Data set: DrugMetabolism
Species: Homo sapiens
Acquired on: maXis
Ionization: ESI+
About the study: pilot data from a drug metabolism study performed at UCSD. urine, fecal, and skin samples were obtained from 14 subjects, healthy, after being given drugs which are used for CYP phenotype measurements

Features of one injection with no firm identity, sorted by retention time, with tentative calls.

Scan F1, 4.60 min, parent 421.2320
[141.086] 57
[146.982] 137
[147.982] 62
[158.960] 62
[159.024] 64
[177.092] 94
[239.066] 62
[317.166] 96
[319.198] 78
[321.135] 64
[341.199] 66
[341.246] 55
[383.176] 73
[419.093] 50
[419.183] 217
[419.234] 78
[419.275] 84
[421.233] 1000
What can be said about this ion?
Tentative composition C18H39NaO7P+.

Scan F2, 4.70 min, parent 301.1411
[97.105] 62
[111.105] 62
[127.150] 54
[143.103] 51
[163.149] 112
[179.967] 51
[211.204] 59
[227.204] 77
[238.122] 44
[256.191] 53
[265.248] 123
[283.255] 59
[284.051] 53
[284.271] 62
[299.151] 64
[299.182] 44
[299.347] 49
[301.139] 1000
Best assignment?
Tentative composition C16H22NaO4+. A better scan would help confirm this.

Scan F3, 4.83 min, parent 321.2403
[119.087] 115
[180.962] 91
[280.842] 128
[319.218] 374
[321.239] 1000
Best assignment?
Composition C20H33O3+; not identified further. A better scan would help confirm this.

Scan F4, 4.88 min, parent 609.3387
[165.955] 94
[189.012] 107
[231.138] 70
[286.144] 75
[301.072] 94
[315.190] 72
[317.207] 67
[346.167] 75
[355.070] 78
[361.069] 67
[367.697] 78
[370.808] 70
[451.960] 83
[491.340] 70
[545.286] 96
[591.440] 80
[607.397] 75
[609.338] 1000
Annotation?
Composition C34H50NaO8+; not identified further. Another ion of the same compound would help confirm this.

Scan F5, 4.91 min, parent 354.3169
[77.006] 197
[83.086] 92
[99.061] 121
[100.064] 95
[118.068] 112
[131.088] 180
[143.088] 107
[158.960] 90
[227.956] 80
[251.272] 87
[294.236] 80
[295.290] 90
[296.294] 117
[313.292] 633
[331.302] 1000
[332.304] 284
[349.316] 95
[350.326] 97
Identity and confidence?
Fragments with one fitting formula: 83.086 C6H11+.

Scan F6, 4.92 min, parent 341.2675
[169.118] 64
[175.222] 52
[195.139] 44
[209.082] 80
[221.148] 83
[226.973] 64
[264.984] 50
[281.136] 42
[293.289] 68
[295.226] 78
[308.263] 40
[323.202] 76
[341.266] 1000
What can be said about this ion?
Composition C18H38NaO4+; not identified further. Another ion of the same compound would help confirm this.

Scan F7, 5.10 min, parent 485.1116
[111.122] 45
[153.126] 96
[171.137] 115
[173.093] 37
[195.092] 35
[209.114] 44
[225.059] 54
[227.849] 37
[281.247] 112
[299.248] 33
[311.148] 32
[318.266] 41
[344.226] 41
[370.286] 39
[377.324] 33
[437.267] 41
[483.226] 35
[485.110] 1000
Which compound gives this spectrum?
Tentative composition C23H21F3N2NaO3S+. Another ion of the same compound would help confirm this.

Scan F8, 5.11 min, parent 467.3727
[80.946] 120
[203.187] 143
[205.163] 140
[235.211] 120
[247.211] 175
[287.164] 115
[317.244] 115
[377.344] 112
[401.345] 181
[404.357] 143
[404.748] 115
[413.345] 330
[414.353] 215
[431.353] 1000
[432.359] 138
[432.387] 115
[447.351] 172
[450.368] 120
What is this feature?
Composition C28H51O5+; not identified further. A better scan would help confirm this.

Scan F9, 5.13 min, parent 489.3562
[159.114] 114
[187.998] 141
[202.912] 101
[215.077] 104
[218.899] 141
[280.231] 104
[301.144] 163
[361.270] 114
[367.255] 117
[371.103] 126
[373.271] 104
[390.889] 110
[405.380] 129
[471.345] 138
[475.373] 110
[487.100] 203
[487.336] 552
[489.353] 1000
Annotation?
Tentative composition C30H49O5+. Some main peaks are unassigned, so the spectrum may be mixed.

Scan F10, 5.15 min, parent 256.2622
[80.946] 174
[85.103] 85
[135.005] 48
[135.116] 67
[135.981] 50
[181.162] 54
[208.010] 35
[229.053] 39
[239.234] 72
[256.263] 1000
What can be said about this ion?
Tentative composition C16H34NO+. A better scan would help confirm this.

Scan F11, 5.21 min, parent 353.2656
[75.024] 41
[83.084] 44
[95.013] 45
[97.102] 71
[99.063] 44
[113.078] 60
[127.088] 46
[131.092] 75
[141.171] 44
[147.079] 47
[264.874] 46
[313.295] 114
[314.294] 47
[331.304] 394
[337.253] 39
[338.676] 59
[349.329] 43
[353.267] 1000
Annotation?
Tentative composition C19H38NaO4+. Another ion of the same compound would help confirm this.

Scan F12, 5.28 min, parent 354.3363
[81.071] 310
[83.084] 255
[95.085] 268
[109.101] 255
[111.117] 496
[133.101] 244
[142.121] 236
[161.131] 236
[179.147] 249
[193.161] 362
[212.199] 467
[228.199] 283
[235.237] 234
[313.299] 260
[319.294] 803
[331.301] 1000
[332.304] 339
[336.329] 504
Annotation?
Fragments with one fitting formula: 111.117 C8H15+, 109.101 C8H13+, 83.084 C6H11+, 81.071 C6H9+.

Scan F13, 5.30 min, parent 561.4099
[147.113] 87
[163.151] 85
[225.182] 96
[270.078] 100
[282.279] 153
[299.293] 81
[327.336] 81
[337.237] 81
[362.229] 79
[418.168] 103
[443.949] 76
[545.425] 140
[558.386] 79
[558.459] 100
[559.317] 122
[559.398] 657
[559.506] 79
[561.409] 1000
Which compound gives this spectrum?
Tentative composition C32H58NaO6+. A better scan would help confirm this.

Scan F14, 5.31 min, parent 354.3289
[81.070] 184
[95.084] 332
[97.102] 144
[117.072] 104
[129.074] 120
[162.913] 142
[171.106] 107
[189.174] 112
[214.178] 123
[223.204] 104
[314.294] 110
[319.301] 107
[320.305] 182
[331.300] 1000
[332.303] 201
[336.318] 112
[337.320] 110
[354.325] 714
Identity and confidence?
Losses from the precursor: H2O to 336.318. Fragments with one fitting formula: 97.102 C7H13+, 81.070 C6H9+.

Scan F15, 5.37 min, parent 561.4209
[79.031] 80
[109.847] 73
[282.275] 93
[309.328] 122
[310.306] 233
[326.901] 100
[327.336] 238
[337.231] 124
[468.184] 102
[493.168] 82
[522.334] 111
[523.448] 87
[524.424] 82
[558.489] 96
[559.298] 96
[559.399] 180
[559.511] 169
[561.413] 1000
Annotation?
Tentative composition C34H57O6+. A better scan would help confirm this.

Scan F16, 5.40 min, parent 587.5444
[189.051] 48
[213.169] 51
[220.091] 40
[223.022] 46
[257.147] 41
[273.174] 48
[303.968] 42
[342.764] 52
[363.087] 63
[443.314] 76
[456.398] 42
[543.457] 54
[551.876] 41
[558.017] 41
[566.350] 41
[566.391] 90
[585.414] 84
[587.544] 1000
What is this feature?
Composition C36H72N2NaO2+; not identified further. Another ion of the same compound would help confirm this.

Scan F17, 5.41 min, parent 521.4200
[95.084] 138 "C7H11+"
[111.040] 205
[121.103] 193
[129.054] 466 "C6H9O3+"
[161.130] 138
[223.169] 328 "C14H23O2+"
[264.238] 140
[327.265] 172
[379.278] 209
[391.356] 409 "C26H47O2+"
[405.370] 209 "C27H49O2+"
[457.404] 152 "C31H53O2+ (CH2O2 + H2O lost)"
[485.400] 331 "C32H53O3+ (2 H2O lost)"
[503.403] 424 "C32H55O4+ (H2O lost)"
[504.409] 302
[519.256] 147
[519.406] 153
[521.423] 1000 "C32H57O5+ (precursor)"
What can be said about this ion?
Tentative composition C32H57O5+.

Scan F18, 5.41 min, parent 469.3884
[85.027] 165 "C4H5O2+"
[97.102] 174 "C7H13+"
[99.079] 196 "C6H11O+"
[119.084] 136 "C9H11+"
[135.118] 198 "C10H15+"
[167.141] 288 "C11H19O+"
[175.148] 220 "C13H19+"
[207.177] 126
[233.225] 126 "C17H29+"
[243.175] 155 "C17H23O+"
[291.221] 128
[397.349] 220
[405.368] 191 "C27H49O2+ (CH2O2 + H2O lost)"
[415.360] 1000 "C28H47O2+ (3 H2O lost)"
[416.366] 174
[417.372] 160
[433.367] 639 "C28H49O3+ (2 H2O lost)"
[434.378] 155
What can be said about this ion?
Tentative composition C28H53O5+.

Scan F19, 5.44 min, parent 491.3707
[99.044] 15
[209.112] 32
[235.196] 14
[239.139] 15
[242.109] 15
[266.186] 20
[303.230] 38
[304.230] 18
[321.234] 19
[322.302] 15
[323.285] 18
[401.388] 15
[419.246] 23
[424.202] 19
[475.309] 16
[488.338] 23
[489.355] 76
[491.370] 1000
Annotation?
Tentative composition C30H51O5+. A better scan would help confirm this.

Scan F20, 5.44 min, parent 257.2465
[77.042] 117
[81.070] 114 "C6H9+"
[83.048] 91 "C5H7O+"
[83.086] 91 "C6H11+"
[89.059] 85
[103.075] 410 "C5H11O2+"
[104.084] 123
[121.102] 107 "C9H13+"
[135.116] 107 "C10H15+"
[173.151] 161
[174.150] 114
[205.155] 88
[205.181] 117
[210.233] 177
[215.201] 91 "C13H27O2+ (C3H6 lost)"
[216.117] 145
[219.209] 114
[257.246] 1000 "C16H33O2+ (precursor)"
Which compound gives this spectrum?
Ion C16H33O2+, likely [M+H]+ of C16H32O2; structure open. Likely class: Fatty Acyls.
Candidates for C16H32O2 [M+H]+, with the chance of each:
  Methyl pentadecanoate, CCCCCCCCCCCCCCC(=O)OC: 0.47
  undecyl pentanoate, CCCCCCCCCCCOC(=O)CCCC: 0.03
  something else: 0.50

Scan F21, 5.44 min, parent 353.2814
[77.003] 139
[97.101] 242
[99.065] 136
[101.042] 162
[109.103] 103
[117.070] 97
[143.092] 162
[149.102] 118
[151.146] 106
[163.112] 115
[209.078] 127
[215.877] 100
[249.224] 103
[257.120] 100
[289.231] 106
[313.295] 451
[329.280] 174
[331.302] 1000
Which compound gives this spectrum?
Fragments with one fitting formula: 117.070 C9H9+, 97.101 C7H13+.

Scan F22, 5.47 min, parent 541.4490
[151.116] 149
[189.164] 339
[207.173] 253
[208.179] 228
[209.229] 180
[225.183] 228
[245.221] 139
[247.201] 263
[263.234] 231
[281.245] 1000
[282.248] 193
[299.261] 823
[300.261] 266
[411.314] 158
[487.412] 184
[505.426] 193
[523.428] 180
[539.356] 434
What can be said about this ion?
Tentative composition C32H61O6+. A better scan would help confirm this.

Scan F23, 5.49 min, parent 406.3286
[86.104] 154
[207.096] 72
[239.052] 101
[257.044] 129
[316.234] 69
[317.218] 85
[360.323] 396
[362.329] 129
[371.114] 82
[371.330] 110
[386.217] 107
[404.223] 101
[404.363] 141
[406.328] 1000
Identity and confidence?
Tentative composition C25H44NO3+. A better scan would help confirm this.

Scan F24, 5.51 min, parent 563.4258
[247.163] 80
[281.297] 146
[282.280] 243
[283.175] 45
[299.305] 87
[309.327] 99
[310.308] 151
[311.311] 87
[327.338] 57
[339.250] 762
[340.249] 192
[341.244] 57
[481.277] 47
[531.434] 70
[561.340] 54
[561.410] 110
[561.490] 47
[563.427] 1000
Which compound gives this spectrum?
Tentative composition C32H60NaO6+. A better scan would help confirm this.

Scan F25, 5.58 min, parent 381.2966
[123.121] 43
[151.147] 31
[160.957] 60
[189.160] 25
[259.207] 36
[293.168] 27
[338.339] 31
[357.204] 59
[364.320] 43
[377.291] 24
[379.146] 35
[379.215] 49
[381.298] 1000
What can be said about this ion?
Composition C21H42NaO4+; not identified further. Another ion of the same compound would help confirm this.
